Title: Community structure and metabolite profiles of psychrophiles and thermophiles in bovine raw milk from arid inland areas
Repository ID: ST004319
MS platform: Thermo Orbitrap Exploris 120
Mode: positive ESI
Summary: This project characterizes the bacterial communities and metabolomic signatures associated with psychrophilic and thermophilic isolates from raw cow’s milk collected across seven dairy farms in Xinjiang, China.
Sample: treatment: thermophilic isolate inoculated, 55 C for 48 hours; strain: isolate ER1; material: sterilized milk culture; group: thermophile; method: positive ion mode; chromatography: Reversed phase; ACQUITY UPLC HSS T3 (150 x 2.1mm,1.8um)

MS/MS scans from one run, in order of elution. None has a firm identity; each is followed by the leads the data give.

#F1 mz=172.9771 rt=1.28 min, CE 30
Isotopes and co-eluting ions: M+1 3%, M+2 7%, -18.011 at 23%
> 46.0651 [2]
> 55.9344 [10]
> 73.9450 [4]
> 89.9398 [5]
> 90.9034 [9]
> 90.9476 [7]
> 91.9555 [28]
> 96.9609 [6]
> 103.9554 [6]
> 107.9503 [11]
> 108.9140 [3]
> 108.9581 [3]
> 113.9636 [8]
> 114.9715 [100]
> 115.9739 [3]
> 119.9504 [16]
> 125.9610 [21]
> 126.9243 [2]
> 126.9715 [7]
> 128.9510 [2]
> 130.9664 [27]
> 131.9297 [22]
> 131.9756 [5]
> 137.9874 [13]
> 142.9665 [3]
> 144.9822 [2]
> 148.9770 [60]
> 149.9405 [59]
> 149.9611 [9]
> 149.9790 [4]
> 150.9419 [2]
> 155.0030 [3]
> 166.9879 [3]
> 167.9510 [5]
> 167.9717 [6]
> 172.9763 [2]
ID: Likely inorganic or metal-containing ion.

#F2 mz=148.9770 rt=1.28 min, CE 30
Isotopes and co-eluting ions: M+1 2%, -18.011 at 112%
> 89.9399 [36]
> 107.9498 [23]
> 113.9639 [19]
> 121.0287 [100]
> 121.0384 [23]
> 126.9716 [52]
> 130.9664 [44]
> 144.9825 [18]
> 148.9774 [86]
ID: Reads as iron adduct ion (FeC3H6N2Na+). A better scan would help confirm this.

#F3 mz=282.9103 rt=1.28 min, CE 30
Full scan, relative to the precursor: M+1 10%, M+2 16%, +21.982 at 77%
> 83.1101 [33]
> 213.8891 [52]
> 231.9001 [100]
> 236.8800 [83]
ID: Likely inorganic or metal-containing ion. A better scan would help confirm this.

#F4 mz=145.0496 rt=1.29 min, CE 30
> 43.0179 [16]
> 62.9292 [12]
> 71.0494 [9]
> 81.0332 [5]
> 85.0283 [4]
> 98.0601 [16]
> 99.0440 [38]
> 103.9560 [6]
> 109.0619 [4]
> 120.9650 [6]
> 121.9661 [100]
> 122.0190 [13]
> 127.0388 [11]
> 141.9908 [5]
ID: Ion formula C6H9O4+; adduct and structure open. Much of the strong signal is not assigned to this ion. The spectrum may be mixed.

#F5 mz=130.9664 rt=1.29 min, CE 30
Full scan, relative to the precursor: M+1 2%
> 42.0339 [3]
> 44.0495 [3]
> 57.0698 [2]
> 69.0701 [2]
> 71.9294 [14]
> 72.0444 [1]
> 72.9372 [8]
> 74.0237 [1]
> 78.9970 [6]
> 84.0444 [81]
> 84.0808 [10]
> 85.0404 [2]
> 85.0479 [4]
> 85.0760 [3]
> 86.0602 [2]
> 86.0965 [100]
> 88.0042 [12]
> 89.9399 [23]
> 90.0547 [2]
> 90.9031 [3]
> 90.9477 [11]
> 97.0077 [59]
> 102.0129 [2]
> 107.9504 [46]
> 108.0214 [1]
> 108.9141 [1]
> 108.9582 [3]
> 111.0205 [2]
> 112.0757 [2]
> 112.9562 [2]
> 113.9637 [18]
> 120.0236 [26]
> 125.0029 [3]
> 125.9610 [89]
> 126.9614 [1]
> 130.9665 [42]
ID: No confident match or formula.

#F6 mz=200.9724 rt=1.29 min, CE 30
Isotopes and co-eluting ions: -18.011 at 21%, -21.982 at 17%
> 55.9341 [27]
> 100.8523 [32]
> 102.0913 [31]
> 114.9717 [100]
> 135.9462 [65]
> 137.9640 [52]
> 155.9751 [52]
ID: Likely inorganic or metal-containing ion.

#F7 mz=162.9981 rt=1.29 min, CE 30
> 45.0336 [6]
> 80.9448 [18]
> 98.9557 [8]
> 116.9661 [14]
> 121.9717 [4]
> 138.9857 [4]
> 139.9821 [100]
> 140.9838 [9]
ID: Likely inorganic or metal-containing ion.

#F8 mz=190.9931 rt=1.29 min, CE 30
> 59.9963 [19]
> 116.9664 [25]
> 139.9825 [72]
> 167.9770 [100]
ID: Likely inorganic or metal-containing ion. A better scan would help confirm this.
